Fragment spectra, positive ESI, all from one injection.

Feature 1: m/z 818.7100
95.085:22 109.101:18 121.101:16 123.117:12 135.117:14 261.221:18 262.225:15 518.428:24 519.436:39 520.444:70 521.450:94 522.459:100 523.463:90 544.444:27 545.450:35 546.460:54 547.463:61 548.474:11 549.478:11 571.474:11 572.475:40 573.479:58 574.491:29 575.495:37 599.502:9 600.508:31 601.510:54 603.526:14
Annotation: Best ion formula, uncertain: C51H94NO6+. The selected precursor is its M+2 isotope peak. Retention 1570 s.

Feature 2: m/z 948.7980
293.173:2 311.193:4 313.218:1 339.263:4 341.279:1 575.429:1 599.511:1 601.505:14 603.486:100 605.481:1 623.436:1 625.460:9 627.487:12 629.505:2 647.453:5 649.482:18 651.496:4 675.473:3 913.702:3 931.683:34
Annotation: Best ion formula, uncertain: C61H106NO6+. A better scan would help confirm this. Retention 1639 s.
Annotated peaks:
651.496 C42H67O5+
649.482 C42H65O5+
627.487 C39H65NO5+•
603.486 C37H65NO5+•
601.505 C38H67NO4+•

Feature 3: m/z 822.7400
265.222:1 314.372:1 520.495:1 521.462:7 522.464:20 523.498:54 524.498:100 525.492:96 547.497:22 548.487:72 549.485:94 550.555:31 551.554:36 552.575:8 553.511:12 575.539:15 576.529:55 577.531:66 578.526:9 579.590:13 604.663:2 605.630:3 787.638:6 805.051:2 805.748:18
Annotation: Best ion formula, uncertain: C51H98NO6+. The selected precursor is its M+2 isotope peak. Retention 1634 s.

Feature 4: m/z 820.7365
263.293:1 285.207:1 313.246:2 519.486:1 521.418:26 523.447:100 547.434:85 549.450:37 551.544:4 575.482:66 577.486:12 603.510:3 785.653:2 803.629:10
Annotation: Ion formula C51H98NO6+; adduct and structure open. A better scan would help confirm this. Some main peaks are unassigned, so the spectrum may be mixed. Retention 1632 s.

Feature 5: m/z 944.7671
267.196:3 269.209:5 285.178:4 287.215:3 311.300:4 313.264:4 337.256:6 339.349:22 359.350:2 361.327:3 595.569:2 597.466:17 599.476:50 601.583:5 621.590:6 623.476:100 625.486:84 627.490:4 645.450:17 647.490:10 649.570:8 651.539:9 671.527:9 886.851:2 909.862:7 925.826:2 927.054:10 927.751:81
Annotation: Best ion formula, uncertain: C61H102NO6+. Retention 1593 s.

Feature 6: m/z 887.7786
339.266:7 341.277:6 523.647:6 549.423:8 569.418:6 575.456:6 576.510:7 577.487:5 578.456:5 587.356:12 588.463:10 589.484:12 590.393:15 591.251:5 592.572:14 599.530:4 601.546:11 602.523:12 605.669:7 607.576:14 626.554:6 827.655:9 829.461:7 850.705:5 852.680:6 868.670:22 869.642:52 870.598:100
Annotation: Best ion formula, uncertain: C55H103N2O6+. Another ion of the same compound would help confirm this. Some main peaks are unassigned, so the spectrum may be mixed. Retention 1628 s.

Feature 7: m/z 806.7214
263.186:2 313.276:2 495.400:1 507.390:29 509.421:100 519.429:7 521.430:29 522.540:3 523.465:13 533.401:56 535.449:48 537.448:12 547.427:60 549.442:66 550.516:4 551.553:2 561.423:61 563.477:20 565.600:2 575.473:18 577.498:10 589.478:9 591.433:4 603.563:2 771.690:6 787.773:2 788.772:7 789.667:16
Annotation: Best ion formula, uncertain: C50H96NO6+. Retention 1616 s.

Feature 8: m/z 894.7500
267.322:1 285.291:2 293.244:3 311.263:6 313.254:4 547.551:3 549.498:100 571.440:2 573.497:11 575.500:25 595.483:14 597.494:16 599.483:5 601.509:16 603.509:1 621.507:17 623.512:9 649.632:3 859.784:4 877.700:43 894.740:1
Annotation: Best ion formula, uncertain: C57H100NO6+. Retention 1607 s.

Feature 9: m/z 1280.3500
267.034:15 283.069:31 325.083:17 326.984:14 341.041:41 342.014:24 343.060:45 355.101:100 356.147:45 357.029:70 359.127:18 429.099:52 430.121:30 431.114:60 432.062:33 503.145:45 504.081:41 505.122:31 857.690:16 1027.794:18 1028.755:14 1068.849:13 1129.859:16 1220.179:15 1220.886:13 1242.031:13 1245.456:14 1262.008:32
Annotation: Reads as siloxane background ion. A better scan would help confirm this. Retention 1568 s.

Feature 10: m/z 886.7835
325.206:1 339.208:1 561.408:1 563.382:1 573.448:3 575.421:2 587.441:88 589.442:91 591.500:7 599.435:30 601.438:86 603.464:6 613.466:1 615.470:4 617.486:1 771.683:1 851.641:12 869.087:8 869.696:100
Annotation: Best ion formula, uncertain: C56H104NO6+. A better scan would help confirm this. Some main peaks are unassigned, so the spectrum may be mixed. Retention 1642 s.

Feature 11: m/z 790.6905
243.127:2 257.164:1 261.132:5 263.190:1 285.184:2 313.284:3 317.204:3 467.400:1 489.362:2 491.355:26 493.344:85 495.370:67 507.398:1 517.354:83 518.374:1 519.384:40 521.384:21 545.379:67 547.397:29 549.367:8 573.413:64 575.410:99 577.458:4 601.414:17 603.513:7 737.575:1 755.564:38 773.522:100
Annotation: Best ion formula, uncertain: C49H92NO6+. A better scan would help confirm this. Some main peaks are unassigned, so the spectrum may be mixed. Retention 1567 s.

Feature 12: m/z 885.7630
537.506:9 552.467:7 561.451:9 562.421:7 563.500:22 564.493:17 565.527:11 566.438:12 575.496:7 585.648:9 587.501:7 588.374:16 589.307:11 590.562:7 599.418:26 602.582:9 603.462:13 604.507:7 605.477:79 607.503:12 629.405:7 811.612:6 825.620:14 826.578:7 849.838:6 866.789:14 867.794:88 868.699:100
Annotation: Best ion formula, uncertain: C55H101N2O6+. Another ion of the same compound would help confirm this. Retention 1605 s.

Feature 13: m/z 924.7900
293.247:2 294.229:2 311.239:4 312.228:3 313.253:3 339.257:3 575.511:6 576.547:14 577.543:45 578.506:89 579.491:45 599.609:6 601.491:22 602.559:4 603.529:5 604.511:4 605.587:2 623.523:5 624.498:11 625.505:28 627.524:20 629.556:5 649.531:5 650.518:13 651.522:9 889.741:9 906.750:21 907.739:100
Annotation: Ion formula C59H104NO6+; adduct and structure open. Likely class: Glycerolipids. The selected precursor is its M+2 isotope peak. Retention 1636 s.

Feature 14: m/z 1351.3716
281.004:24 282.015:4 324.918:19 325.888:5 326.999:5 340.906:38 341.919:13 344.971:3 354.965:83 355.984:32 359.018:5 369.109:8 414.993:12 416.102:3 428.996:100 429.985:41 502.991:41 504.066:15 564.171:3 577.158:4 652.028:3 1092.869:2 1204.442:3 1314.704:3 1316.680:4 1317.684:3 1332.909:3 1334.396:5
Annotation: Reads as siloxane background ion. A better scan would help confirm this. Retention 1581 s.

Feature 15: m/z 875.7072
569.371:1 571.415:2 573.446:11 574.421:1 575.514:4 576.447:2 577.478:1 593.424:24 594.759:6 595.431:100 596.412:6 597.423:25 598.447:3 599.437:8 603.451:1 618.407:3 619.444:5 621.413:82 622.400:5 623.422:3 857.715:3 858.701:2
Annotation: Best ion formula, uncertain: C55H96NaO6+. Retention 1603 s.
Annotated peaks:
621.413 C37H58NaO6+
595.431 C36H60NaO5+

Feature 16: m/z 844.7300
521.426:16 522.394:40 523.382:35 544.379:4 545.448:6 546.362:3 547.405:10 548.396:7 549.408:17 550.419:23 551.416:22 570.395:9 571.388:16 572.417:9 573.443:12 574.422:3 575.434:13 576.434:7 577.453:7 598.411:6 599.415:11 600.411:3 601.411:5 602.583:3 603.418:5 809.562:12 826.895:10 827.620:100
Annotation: Best ion formula, uncertain: C53H96NO6+. The selected precursor is its M+2 isotope peak. Retention 1586 s.

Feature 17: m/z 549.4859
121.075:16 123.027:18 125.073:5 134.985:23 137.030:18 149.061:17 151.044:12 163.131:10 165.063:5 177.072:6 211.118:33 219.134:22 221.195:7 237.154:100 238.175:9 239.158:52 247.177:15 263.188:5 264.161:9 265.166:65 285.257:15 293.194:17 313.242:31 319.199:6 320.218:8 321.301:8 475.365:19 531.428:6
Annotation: Ion formula C35H65O4+; adduct and structure open. A better scan would help confirm this. Some main peaks are unassigned, so the spectrum may be mixed. Retention 1626 s.

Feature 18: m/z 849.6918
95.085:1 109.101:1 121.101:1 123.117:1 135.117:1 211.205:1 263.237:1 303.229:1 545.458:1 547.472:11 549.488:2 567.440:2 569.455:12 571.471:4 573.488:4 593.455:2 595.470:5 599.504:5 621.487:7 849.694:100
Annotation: Best ion formula, uncertain: C53H94NaO6+. Retention 1601 s.
Annotated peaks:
849.694 C53H94NaO6+ (precursor)
621.487 C39H66NaO4+
599.504 C39H67O4+
593.455 C37H62NaO4+
573.488 C37H65O4+
549.488 C35H65O4+
547.472 C35H63O4+
545.458 C35H61O4+
303.229 C18H32NaO2+
263.237 C18H31O+
211.205 C14H27O+
135.117 C10H15+
123.117 C9H15+
121.101 C9H13+
109.101 C8H13+
95.085 C7H11+

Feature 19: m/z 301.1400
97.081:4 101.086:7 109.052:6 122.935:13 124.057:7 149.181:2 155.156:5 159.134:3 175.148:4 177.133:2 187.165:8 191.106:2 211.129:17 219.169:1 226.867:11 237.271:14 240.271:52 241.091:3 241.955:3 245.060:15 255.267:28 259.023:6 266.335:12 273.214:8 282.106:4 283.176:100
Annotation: Best ion formula, uncertain: C16H22NaO4+. A better scan would help confirm this. Some main peaks are unassigned, so the spectrum may be mixed. Retention 1573 s.

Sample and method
Species: Homo sapiens
Mass spectrometer: LTQ Velos ETD
Clinical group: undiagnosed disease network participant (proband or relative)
Method: LC-MS/MS lipidomics, positive mode
Material: blood plasma
Title: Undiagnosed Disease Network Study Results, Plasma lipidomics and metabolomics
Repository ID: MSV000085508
